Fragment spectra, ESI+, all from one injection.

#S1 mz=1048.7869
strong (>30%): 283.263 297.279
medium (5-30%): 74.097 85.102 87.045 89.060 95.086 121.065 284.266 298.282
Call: By mass alone: 121.065 C8H9O+, 95.086 C7H11+, 89.060 C4H9O2+, 87.045 C4H7O2+, 85.102 C6H13+. RT 12.6 min.

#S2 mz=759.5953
strong (>30%): 759.596 [precursor]
medium (5-30%): 74.097
weak (<5%): 57.071 [C4H9+] 59.050 [C3H7O+] 71.086 [C5H11+] 81.070 [C6H9+] 95.086 [C7H11+] 121.101 136.062 191.179 [C14H23+]
Call: Likely formula C41H84O10 ([M+Na]+, ion C41H84NaO10+). Another ion of the same compound would help confirm this. (p = 0.72). RT 12.6 min.

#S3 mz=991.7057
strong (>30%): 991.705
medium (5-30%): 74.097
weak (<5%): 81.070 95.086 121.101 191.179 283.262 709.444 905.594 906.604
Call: By mass alone: 95.086 C7H11+, 81.070 C6H9+. RT 12.6 min.

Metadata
Source given for the study: environmental samples
Mass spectrometer: Q Exactive HF
Preparation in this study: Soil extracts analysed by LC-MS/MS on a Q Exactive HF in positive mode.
Setting: forest
Method: positive mode LC-MS/MS, Q Exactive HF
Material: forest soil
Study: Tuebingen Forest Soil Meta-Metabolome
